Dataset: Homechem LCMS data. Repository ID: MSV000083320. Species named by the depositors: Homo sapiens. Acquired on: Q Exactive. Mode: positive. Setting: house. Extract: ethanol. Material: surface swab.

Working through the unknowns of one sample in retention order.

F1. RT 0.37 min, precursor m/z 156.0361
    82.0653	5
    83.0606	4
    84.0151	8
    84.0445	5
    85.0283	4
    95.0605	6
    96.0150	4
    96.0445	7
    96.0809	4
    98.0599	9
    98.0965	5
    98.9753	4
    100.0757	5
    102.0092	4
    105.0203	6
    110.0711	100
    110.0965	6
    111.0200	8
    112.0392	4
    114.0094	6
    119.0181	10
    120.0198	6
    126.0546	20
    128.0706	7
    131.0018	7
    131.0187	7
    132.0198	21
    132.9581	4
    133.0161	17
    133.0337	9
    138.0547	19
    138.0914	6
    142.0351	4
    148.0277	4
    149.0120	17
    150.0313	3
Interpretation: Fragments with one fitting formula: 96.0445 C5H6NO+, 95.0605 C5H7N2+, 84.0445 C4H6NO+, 82.0653 C5H8N+.

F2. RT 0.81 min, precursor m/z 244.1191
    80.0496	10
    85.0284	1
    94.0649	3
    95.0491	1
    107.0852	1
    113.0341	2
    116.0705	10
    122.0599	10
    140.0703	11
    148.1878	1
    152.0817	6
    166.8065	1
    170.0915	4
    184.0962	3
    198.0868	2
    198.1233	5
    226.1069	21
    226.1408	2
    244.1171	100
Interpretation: Fragments with one fitting formula: 152.0817 C7H10N3O+, 140.0703 C7H10NO2+, 122.0599 C7H8NO+, 116.0705 C5H10NO2+, 107.0852 C8H11+, 95.0491 C6H7O+, 94.0649 C6H8N+, 85.0284 C4H5O2+, 80.0496 C5H6N+.

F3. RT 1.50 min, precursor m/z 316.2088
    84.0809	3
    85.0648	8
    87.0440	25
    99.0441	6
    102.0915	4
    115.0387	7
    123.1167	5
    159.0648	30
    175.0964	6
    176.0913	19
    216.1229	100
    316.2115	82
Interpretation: Fragments with one fitting formula: 115.0387 C5H7O3+, 99.0441 C5H7O2+, 87.0440 C4H7O2+, 85.0648 C5H9O+.

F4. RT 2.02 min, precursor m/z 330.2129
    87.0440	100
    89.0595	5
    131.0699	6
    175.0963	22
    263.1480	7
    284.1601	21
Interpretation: Tentative composition C13H32NO8+. This ion alone may not settle the call. (p = 0.73).
Peaks: 87.0440 = C4H7O2+ | 89.0595 = C4H9O2+ | 131.0699 = C6H11O3+ | 175.0963 = C8H15O4+ | 263.1480 = C12H23O6+ (loss of CH9NO2)

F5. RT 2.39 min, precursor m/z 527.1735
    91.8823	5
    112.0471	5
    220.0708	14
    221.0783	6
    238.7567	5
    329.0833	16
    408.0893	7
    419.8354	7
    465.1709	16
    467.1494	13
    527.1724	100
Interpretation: Tentative composition C22H32NaO13+. (p = 0.51).
Peaks: 220.0708 = C10H13NaO4+• | 221.0783 = C10H14NaO4+ | 329.0833 = C12H18NaO9+ | 408.0893 = C15H20O13+• | 465.1709 = C21H30NaO10+ (loss of CH2O3) | 527.1724 = precursor

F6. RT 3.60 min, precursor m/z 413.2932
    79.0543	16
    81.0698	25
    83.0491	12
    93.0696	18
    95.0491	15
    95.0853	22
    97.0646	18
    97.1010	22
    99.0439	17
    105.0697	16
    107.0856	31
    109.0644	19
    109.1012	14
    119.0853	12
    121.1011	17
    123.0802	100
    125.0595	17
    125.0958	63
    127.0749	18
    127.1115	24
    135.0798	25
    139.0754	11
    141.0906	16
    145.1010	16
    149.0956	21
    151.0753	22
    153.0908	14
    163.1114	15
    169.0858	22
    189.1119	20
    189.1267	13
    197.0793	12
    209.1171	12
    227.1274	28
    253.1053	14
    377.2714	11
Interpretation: Losses from the precursor: 2 H2O to 377.2714. Fragments with one fitting formula: 163.1114 C11H15O+, 151.0753 C9H11O2+, 149.0956 C10H13O+, 145.1010 C11H13+, 141.0906 C8H13O2+, 139.0754 C8H11O2+, 127.1115 C8H15O+, 127.0749 C7H11O2+, 125.0595 C7H9O2+, 123.0802 C8H11O+, 121.1011 C9H13+, 119.0853 C9H11+, 109.1012 C8H13+, 109.0644 C7H9O+, 107.0856 C8H11+, 105.0697 C8H9+, 99.0439 C5H7O2+, 97.1010 C7H13+, 97.0646 C6H9O+, 95.0853 C7H11+, 95.0491 C6H7O+, 93.0696 C7H9+, 83.0491 C5H7O+, 81.0698 C6H9+, 79.0543 C6H7+.

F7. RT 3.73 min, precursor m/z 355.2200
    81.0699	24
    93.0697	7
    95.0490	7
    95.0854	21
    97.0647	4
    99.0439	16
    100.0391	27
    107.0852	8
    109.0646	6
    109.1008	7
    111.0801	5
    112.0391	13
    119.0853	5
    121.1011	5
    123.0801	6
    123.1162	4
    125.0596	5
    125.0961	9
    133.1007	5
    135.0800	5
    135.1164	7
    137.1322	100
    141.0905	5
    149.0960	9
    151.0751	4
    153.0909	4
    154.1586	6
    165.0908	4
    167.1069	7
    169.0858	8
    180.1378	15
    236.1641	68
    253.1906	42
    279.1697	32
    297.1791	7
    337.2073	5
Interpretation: Fragments with one fitting formula: 154.1586 C10H20N+, 149.0960 C10H13O+, 137.1322 C10H17+, 135.1164 C10H15+, 133.1007 C10H13+, 123.0801 C8H11O+, 119.0853 C9H11+, 112.0391 C5H6NO2+, 111.0801 C7H11O+, 109.1008 C8H13+, 109.0646 C7H9O+, 107.0852 C8H11+, 100.0391 C4H6NO2+, 99.0439 C5H7O2+, 95.0854 C7H11+, 95.0490 C6H7O+, 93.0697 C7H9+, 81.0699 C6H9+.

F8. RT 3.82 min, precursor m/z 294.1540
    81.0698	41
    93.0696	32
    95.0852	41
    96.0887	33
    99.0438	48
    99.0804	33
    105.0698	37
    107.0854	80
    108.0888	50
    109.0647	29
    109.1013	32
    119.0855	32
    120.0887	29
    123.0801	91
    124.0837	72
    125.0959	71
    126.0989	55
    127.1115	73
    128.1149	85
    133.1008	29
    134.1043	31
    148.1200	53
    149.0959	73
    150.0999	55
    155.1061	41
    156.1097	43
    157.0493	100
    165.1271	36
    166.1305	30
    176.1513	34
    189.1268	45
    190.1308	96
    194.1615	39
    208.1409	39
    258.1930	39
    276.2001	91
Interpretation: Tentative composition C12H24NO7+. This ion alone may not settle the call.
